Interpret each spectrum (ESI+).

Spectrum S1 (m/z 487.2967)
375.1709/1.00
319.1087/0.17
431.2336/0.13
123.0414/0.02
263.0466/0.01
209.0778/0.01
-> [M+H]+ of C29H43O4P; best candidate, uncertain: CC(C)(C)c1cc2c(c(C(C)(C)C)c1)OP(=O)(O)Oc1c(cc(C(C)(C)C)cc1C(C)(C)C)C2. Likely class: Organic phosphoric acids and derivatives. RT = 299 s.
Peak formulas, by exact mass: m/z 319.1087 C17H20O4P+ | m/z 375.1709 C21H28O4P+ | m/z 431.2336 C25H36O4P+ (loss of C4H8)
Structure candidates for C29H43O4P [M+H]+, most likely first: CC(C)(C)c1cc2c(c(C(C)(C)C)c1)OP(=O)(O)Oc1c(cc(C(C)(C)C)cc1C(C)(C)C)C2 (0.53) | CC(C)(C)c1ccc2c(C(C)(C)C)c1Cc1c(C(C)(C)C)ccc(c1C(C)(C)C)OP(=O)(O)O2 (0.04) | COP1(=O)Oc2c(cc(C(C)(C)C)cc2C(C)(C)C)-c2cc(C(C)(C)C)cc(C(C)(C)C)c2O1 (0.04) | CC(C)(C)c1cc2c(c(C(C)(C)C)c1)Cc1c(cc(C(C)(C)C)cc1C(C)(C)C)OP(=O)(O)O2 (0.04) | something else (0.35)

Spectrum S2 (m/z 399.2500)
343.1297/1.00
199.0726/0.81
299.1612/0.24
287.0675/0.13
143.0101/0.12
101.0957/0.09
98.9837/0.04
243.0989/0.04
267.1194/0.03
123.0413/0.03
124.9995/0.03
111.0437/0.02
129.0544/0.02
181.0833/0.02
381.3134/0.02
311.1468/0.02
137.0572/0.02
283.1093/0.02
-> The ion is C18H40O7P+. Likely class: Organic phosphoric acids and derivatives. RT = 315 s.
Peak formulas, by exact mass: m/z 101.0957 C6H13O+ | m/z 143.0101 C2H8O5P+ | m/z 199.0726 C6H16O5P+ | m/z 299.1612 C12H28O6P+

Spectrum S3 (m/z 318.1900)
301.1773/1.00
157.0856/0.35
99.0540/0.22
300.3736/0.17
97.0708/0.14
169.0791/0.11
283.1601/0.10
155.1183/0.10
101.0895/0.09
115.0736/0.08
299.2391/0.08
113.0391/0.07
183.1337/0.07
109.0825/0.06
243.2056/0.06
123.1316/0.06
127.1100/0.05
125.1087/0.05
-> The ion is C15H28NO6+. A better scan would help confirm this. Some main peaks are unassigned, so the spectrum may be mixed. RT = 297 s

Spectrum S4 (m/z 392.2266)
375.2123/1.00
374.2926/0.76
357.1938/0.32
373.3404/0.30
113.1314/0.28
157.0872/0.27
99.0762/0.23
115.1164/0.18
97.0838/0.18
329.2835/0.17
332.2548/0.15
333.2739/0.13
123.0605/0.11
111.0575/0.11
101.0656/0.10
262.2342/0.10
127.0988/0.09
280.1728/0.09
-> Best ion formula, uncertain: C18H34NO8+. A better scan would help confirm this. RT = 292 s

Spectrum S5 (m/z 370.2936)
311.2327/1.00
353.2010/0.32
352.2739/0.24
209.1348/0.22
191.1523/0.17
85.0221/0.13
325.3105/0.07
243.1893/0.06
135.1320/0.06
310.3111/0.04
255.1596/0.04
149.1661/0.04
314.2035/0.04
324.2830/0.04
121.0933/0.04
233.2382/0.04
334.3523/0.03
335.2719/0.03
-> Best ion formula, uncertain: C21H40NO4+. Some main peaks are unassigned, so the spectrum may be mixed. RT = 312 s

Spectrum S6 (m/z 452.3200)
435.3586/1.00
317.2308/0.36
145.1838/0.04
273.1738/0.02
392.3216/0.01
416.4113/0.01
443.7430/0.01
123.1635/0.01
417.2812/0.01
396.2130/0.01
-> The ion is C22H46NO8+. A better scan would help confirm this. Some main peaks are unassigned, so the spectrum may be mixed. RT = 304 s

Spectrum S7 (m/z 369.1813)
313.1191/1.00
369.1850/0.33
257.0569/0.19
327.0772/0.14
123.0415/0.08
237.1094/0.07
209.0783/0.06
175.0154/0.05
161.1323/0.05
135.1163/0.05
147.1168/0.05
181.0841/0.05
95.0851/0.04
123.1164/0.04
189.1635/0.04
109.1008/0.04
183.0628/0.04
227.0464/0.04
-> Precursor loses C4H8 to 313.1191. Small ions: 161.1323 C12H17+, 147.1168 C11H15+, 135.1163 C10H15+. No formula scored well. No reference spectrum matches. RT = 298 s

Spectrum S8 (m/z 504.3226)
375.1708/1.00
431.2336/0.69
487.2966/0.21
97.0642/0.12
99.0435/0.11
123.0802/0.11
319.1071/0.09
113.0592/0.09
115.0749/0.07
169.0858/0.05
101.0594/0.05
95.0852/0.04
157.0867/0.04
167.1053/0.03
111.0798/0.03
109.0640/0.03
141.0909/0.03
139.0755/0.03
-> Best ion formula, uncertain: C29H47NO4P+. RT = 310 s.
Peak formulas, by exact mass: m/z 97.0642 C6H9O+ | m/z 123.0802 C8H11O+ | m/z 375.1708 C21H28O4P+ | m/z 431.2336 C25H36O4P+ (loss of C4H11N) | m/z 487.2966 C29H44O4P+ (loss of NH3)
Structure candidates for C29H43O4P [M+NH4]+, most likely first: CC(C)(C)c1cc2c(c(C(C)(C)C)c1)OP(=O)(O)Oc1c(cc(C(C)(C)C)cc1C(C)(C)C)C2 (0.47) | something else (0.53)

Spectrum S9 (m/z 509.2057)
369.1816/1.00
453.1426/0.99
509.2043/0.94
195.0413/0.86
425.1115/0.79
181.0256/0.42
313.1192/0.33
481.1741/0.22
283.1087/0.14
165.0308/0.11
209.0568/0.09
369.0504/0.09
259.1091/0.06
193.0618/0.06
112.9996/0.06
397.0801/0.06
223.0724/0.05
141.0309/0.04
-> Precursor loses C2H4 to 481.1741, C4H8 to 453.1426. Tentative formulas, best first: C26H34N2NaO5S+ (97% of fragment height). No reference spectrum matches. RT = 295 s

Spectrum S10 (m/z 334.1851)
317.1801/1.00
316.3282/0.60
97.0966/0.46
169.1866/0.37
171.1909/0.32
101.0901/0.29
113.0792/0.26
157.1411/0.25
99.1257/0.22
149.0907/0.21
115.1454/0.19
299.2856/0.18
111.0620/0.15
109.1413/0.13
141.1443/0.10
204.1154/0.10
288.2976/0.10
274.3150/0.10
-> The ion is C15H28NO7+. A better scan would help confirm this. Some main peaks are unassigned, so the spectrum may be mixed. RT = 294 s

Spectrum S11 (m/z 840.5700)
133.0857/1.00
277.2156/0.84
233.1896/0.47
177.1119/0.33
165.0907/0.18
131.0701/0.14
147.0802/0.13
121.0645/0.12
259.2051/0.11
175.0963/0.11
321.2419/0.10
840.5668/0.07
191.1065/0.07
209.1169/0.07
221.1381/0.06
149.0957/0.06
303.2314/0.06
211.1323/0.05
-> Small ions: 165.0907 C10H13O2+, 149.0957 C10H13O+, 133.0857 C6H13O3+, 131.0701 C6H11O3+, 121.0645 C8H9O+. No formula scored well. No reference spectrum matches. RT = 325 s

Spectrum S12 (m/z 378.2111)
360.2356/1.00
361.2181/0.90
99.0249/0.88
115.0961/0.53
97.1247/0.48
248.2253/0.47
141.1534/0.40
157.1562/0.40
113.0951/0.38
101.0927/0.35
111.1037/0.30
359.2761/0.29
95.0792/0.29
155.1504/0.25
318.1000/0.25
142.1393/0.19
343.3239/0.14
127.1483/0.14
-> Small ions: 127.1483 C9H19+. No formula scored well. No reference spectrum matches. RT = 290 s

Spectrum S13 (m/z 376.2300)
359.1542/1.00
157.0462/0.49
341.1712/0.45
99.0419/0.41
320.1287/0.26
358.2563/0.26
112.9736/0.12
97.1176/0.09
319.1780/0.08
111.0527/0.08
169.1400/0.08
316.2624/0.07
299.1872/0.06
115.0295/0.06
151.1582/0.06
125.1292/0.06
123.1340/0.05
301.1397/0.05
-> Best ion formula, uncertain: C18H34NO7+. A better scan would help confirm this. Some main peaks are unassigned, so the spectrum may be mixed. RT = 296 s

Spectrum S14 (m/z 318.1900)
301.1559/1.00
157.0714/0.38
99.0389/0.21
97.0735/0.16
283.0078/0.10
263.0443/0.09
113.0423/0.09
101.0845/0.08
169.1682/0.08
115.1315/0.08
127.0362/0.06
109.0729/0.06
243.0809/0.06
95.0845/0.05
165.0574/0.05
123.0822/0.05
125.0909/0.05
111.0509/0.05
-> The ion is C15H28NO6+. A better scan would help confirm this. Some main peaks are unassigned, so the spectrum may be mixed. RT = 322 s

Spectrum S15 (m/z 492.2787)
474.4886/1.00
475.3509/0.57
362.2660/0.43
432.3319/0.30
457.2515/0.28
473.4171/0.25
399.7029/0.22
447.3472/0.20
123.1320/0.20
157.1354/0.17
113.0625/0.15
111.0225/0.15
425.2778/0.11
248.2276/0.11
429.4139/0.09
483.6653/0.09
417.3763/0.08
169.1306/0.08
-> The ion is C23H42NO10+. A better scan would help confirm this. Some main peaks are unassigned, so the spectrum may be mixed. RT = 290 s

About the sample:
Organism or sample type: Homo sapiens
Instrument: LTQ Velos ETD
Preparation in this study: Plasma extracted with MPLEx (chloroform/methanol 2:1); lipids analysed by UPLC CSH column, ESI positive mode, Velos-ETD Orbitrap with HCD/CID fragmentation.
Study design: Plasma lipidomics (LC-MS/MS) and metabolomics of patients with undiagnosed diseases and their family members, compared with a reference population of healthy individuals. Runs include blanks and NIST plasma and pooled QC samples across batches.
Method: LC-MS/MS lipidomics, positive mode
Material: blood plasma
Data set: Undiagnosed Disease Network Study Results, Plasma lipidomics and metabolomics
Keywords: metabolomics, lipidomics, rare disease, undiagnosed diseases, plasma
